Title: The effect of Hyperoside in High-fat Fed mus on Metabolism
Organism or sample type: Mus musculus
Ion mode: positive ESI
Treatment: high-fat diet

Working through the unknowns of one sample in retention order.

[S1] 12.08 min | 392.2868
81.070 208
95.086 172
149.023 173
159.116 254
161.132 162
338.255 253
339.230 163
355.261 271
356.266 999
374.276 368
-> Precursor loses 2 H2O to 356.266, 3 H2O to 338.255. Small ions: 161.132 C12H17+, 159.116 C12H15+, 95.086 C7H11+.

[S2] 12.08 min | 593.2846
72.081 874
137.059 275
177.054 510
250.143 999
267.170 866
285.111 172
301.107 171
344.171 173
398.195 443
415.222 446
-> Unassigned.

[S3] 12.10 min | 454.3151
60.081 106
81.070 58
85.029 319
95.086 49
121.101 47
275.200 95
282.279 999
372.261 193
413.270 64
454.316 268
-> Tentative composition C25H44NO6+. Confidence 0.64.

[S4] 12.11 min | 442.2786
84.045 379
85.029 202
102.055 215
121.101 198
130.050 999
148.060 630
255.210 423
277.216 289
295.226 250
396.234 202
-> C23H40NO7+; most likely C23H39NO7 as [M+H]+. No structure assigned. Confidence 0.71.

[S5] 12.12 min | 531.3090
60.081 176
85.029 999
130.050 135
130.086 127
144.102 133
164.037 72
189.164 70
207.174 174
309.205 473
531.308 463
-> Small ions: 144.102 C7H14NO2+, 130.050 C5H8NO3+, 85.029 C4H5O2+. Often a marker: 85.029 (the acylcarnitine marker); isomers are possible. Formula candidates: C26H47N2O7S+ 0.43.

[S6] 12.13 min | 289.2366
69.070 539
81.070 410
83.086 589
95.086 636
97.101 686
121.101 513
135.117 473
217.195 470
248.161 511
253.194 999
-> Ion formula C16H33O4+; adduct and structure open. Class: Fatty Acyls. Confidence 1.00.

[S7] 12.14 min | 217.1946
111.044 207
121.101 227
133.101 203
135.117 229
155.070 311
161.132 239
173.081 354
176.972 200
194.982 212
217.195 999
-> Precursor loses C4H8 to 161.132. Ion formula C16H25+; adduct and structure open. Confidence 0.92.

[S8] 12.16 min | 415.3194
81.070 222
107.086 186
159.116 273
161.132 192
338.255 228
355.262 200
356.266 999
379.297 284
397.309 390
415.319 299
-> Precursor loses H2O to 397.309. Fragment formulas: 397.309 C27H41O2+, 159.116 C12H15+. Ion formula C27H43O3+; adduct and structure open. Class: Steroids and steroid derivatives. Confidence 0.98.

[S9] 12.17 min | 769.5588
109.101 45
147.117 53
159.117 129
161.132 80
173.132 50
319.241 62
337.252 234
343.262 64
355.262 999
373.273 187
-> Small ions: 161.132 C12H17+, 159.117 C12H15+, 147.117 C11H15+.

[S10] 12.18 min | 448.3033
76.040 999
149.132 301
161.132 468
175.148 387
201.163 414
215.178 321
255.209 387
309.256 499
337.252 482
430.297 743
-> Fragments: 337.252 C24H33O+, 201.163 C15H21+, 161.132 C12H17+, 76.040 C2H6NO2+. Tentative composition C26H42NO5+. Class: Steroids and steroid derivatives. Confidence 0.87.

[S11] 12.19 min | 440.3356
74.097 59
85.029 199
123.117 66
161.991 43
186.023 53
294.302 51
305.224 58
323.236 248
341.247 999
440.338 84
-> Small ions: 123.117 C9H15+, 85.029 C4H5O2+. Formula candidates: C25H46NO5+ 0.83.

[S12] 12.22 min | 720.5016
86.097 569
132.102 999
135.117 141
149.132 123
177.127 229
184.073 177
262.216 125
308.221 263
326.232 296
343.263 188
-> Small ions: 135.117 C10H15+, 132.102 C6H14NO2+, 86.097 C5H12N+. Formula candidates: C41H70NO9+ 0.56. Top candidate: [M+H]+ of C41H69NO9.

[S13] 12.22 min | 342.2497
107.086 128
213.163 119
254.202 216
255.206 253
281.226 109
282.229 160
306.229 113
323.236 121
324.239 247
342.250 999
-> Precursor loses H2O to 324.239, 2 H2O to 306.229, C2H4O2 to 282.229. Small ions: 107.086 C8H11+.

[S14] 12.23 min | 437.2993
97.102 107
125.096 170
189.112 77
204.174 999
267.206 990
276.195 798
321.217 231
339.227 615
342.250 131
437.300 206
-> Tentative composition C24H41N2O5+. Confidence 0.64.

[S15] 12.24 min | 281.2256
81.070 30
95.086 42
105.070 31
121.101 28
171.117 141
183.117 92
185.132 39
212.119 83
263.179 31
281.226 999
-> Tentative composition C21H29+. Confidence 0.80.

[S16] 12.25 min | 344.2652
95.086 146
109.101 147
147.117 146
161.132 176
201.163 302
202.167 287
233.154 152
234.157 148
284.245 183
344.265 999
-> Precursor loses C2H4O2 to 284.245. Small ions: 161.132 C12H17+, 109.101 C8H13+, 95.086 C7H11+.

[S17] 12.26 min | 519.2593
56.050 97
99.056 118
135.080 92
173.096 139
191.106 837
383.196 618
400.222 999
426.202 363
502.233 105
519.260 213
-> Precursor loses NH3 to 502.233. Tentative composition C29H35N4O5+. Confidence 0.57.

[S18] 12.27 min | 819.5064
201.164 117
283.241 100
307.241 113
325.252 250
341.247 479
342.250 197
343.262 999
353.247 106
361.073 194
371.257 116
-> Not annotated.

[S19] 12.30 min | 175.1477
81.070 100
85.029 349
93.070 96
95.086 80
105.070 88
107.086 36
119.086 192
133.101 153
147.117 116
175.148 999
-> Precursor loses C2H4 to 147.117, C3H6 to 133.101, C4H8 to 119.086, C5H8 to 107.086. Main product ions: 147.117 C11H15+, 133.101 C10H13+, 119.086 C9H11+, 81.070 C6H9+. Ion formula C13H19+; adduct and structure open. Confidence 0.99.

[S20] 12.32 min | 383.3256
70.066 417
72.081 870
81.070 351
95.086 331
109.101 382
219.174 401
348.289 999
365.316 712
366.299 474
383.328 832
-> Precursor loses NH3 to 366.299, H2O to 365.316, H2O + NH3 to 348.289. Fragments: 365.316 C22H41N2O2+, 348.289 C22H38NO2+, 72.081 C4H10N+. C22H43N2O3+; most likely C22H42N2O3 as [M+H]+. No structure assigned. Confidence 0.82.

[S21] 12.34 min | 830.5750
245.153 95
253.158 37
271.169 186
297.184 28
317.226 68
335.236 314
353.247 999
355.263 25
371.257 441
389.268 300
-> [2M+NH4]+ of C24H38O5; best candidate, uncertain: 7-Ketodeoxycholic acid, CC(CCC(=O)O)C1CCC2C3C(=O)CC4CC(O)CCC4(C)C3CC(O)C12C. Class: Steroids and steroid derivatives. Another ion of the same compound would help confirm this. Confidence 0.62.

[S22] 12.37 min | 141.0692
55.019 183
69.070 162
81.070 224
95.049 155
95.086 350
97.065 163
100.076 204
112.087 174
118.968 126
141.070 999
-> Not annotated.

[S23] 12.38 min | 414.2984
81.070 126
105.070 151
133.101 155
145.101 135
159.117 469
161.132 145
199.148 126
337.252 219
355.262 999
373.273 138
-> Tentative composition C26H40NO3+. Another ion of the same compound would help confirm this. Confidence 0.84.

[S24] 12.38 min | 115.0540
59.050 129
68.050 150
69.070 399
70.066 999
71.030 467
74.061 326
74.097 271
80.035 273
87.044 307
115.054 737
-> No annotation.

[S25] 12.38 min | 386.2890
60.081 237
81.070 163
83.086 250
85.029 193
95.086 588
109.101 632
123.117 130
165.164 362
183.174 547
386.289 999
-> Fragments: 183.174 C12H23O+, 165.164 C12H21+, 109.101 C8H13+, 95.086 C7H11+, 83.086 C6H11+, 60.081 C3H10N+. C21H40NO5+; most likely C21H39NO5 as [M+H]+. No structure assigned. Confidence 0.83.

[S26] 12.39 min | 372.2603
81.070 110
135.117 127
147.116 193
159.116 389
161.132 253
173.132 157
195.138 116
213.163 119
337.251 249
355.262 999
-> Ion formula C24H35O3+; adduct and structure open. Class: Steroids and steroid derivatives. What was isolated is the M+1 isotope of that ion. Confidence 0.98.

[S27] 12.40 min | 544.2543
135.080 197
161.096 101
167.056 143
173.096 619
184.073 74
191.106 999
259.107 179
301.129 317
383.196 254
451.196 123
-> Small ions: 167.056 C6H7N4O2+, 135.080 C9H11O+. Formula candidates: C30H34N5O5+ 0.12.

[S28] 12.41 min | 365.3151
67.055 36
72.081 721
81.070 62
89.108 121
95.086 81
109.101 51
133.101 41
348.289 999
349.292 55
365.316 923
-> Precursor loses NH3 to 348.289. Tentatively the lipid FA 18:3;O amide of putrescine (C22H40N2O2, [M+H]+). Confidence 0.83.

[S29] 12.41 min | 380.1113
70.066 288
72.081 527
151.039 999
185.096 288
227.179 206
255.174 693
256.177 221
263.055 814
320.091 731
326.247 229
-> Precursor loses C2H4O2 to 320.091. Formula candidates: C21H18NO6+ 0.17.

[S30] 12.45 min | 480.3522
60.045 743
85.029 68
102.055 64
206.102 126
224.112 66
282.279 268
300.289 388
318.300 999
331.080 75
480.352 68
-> Precursor loses C6H10O5 to 318.300, C6H12O6 to 300.289. Peaks explained: 318.300 C18H40NO3+, 300.289 C18H38NO2+, 282.279 C18H36NO+, 60.045 C2H6NO+. Tentatively the lipid HexSPB 18:0;O3 (C24H49NO8, [M+H]+). Confidence 0.56.
